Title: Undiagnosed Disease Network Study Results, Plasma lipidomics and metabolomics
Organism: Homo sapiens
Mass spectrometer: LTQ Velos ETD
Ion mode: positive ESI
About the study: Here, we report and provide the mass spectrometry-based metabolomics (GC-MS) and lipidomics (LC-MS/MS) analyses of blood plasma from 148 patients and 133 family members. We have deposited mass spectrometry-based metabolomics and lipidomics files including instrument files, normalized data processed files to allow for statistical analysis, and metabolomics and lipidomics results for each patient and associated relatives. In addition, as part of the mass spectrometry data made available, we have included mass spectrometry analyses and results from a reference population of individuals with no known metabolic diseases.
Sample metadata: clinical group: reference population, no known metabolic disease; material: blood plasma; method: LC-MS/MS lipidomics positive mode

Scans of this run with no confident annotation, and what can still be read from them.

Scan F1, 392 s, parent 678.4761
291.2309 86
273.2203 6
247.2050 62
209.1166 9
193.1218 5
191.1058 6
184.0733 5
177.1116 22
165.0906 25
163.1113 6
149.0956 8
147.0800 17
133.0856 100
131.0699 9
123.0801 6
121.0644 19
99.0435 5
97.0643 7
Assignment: Tentatively CCCCCCCCCc1ccc(OCCOCCOCCOCCOCCOCCOCCOCCOCCOCCO)cc1 or a related isomer (C35H64O11, [M+NH4]+). Confidence 0.53.
Chance of each structure for C35H64O11 [M+NH4]+: CCCCCCCCCc1ccc(OCCOCCOCCOCCOCCOCCOCCOCCOCCOCCO)cc1: 0.34 | CC(C)CC(C)CC(C)c1ccc(OCCOCCOCCOCCOCCOCCOCCOCCOCCOCCO)cc1: 0.06 | CCC(C)CCC(CC)c1ccc(OCCOCCOCCOCCOCCOCCOCCOCCOCCOCCO)cc1: 0.06 | CCCCCCC(C)(C)c1ccc(OCCOCCOCCOCCOCCOCCOCCOCCOCCOCCO)cc1: 0.04 | CC(C)CCCCCCc1ccc(OCCOCCOCCOCCOCCOCCOCCOCCOCCOCCO)cc1: 0.03 | other: 0.47

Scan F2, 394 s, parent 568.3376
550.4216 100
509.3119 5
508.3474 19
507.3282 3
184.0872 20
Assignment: The ion is C30H51NO7P+. A better scan would help confirm this. Much of the strong signal is not assigned to this ion.

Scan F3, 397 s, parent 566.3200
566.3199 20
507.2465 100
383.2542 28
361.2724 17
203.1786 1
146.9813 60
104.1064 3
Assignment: Mass differences fit C3H9N to 507.2465. Probably LPC 20:4, C28H50NO7P, as [M+Na]+. Confidence 0.89.

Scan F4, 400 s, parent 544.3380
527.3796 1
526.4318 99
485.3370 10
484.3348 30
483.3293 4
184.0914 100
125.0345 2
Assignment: Best ion formula, uncertain: C28H51NO7P+. A better scan would help confirm this. Much of the strong signal is not assigned to this ion.

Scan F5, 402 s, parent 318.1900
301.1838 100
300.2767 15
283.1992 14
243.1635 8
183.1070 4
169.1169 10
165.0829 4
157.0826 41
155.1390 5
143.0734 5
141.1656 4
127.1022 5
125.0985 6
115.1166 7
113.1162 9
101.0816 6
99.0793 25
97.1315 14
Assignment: The ion is C15H28NO6+. A better scan would help confirm this. Much of the strong signal is not assigned to this ion.

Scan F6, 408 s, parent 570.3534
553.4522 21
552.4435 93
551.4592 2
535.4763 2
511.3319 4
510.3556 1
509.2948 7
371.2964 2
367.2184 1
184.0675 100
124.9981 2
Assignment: The ion is C30H53NO7P+. A better scan would help confirm this. Much of the strong signal is not assigned to this ion.

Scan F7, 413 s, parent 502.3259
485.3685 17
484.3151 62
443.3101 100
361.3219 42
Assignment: Mass differences fit H2O to 484.3151. Best ion formula, uncertain: C26H49NO6P+. A better scan would help confirm this.

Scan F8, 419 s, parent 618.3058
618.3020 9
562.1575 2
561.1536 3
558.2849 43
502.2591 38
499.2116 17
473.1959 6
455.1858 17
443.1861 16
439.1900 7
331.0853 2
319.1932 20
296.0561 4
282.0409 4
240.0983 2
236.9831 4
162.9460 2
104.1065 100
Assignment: Mass differences fit C2H4O2 to 558.2849. Low-mass fragments fit 104.1065 C5H14NO+. Often a marker: 104.1065 (choline); isomers are possible. No formula scored well. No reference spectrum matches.

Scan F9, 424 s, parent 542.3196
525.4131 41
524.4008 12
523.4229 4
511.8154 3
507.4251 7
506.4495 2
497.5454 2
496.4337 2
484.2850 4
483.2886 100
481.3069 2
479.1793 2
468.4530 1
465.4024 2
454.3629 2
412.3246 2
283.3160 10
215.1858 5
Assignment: The ion is C26H50NNaO7P+. A better scan would help confirm this.

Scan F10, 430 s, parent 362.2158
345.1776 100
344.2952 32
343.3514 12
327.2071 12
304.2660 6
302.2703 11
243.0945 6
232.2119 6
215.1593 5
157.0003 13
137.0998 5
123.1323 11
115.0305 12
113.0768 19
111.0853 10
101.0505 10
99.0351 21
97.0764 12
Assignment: The ion is C17H32NO7+. A better scan would help confirm this.

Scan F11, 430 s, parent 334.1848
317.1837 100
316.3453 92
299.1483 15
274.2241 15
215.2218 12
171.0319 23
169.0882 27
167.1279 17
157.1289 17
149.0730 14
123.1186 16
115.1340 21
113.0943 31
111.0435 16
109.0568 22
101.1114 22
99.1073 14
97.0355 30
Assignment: Mass differences fit H2O + NH3 to 299.1483. Best ion formula, uncertain: C15H28NO7+. A better scan would help confirm this.

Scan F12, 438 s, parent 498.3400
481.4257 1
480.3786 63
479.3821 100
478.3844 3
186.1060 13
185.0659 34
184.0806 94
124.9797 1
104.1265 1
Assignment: Best ion formula, uncertain: C27H48NO7+. A better scan would help confirm this. Much of the strong signal is not assigned to this ion.

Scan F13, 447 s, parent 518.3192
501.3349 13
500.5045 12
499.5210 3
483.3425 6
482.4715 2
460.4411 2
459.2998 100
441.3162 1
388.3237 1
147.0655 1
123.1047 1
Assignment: The ion is C24H50NNaO7P+. A better scan would help confirm this. Much of the strong signal is not assigned to this ion.

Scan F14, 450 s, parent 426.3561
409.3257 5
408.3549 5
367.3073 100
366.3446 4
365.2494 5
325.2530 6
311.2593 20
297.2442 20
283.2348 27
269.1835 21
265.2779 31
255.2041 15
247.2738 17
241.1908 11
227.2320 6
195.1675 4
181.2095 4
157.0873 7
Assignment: Best ion formula, uncertain: C25H48NO4+. A better scan would help confirm this.

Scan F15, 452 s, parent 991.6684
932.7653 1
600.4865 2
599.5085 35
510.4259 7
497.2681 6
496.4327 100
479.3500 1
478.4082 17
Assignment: The ion is C48H101N2O14P2+. A better scan would help confirm this. Confidence 0.96.

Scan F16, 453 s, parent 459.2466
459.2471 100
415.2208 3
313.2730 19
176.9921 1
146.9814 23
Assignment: Fragments: 415.2208 C19H37NaO6P+, 313.2730 C19H37O3+, 146.9814 C2H5NaO4P+. Tentatively C=COP(=O)(O)OCC(O)COC(=O)CCCCCCCCCCCCCCC or a related isomer (C21H41O7P, [M+Na]+). Confidence 0.51.
Chance of each structure for C21H41O7P [M+Na]+: C=COP(=O)(O)OCC(O)COC(=O)CCCCCCCCCCCCCCC: 0.25 | CCCCCCCCCCCCCCCC(=O)OCC(O)COP1(=O)OCCO1 (in silico): 0.10 | other: 0.65

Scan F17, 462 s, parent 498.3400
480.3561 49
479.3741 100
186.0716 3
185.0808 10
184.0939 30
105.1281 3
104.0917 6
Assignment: Best ion formula, uncertain: C27H48NO7+. A better scan would help confirm this. Much of the strong signal is not assigned to this ion.

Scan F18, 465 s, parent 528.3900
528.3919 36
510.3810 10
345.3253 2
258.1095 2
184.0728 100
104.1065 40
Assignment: Mass differences fit H2O to 510.3810. Low-mass fragments fit 104.1065 C5H14NO+. Often a marker: 104.1065 (choline); isomers are possible. Tentative formulas, best first: C28H55N3O4P+ (score 0.14, explains 93%). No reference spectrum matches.

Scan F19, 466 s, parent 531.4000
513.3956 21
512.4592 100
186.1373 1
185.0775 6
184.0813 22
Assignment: Best ion formula, uncertain: C33H55O5+. A better scan would help confirm this. Much of the strong signal is not assigned to this ion.

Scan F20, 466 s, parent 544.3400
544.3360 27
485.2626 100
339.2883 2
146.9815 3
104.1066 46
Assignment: Best ion formula, uncertain: C28H51NO7P+.

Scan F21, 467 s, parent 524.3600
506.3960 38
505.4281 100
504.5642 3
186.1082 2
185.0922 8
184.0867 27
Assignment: Best ion formula, uncertain: C26H53NO7P+. The selected precursor is its M+2 isotope peak.

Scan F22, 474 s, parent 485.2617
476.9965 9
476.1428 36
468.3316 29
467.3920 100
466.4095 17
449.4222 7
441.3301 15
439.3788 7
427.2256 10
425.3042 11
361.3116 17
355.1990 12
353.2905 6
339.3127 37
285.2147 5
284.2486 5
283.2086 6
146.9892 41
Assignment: The ion is C23H43NaO7P+. A better scan would help confirm this.

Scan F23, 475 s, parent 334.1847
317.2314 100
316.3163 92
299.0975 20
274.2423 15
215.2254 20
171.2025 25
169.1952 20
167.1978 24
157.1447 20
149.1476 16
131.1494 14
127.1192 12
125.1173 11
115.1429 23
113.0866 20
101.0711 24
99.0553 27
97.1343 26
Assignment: The ion is C15H28NO7+. A better scan would help confirm this. Much of the strong signal is not assigned to this ion.

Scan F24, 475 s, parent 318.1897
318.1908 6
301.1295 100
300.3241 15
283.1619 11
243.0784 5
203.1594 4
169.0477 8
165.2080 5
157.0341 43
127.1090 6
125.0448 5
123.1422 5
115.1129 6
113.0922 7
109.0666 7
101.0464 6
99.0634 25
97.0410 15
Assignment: The ion is C15H28NO6+. A better scan would help confirm this. Much of the strong signal is not assigned to this ion.

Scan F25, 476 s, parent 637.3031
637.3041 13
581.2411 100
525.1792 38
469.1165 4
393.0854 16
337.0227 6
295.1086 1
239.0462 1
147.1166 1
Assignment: Mass differences fit C4H8 to 581.2411. Best ion formula, uncertain: C33H51O8P2+. This ion alone may not settle the call. Confidence 0.74.
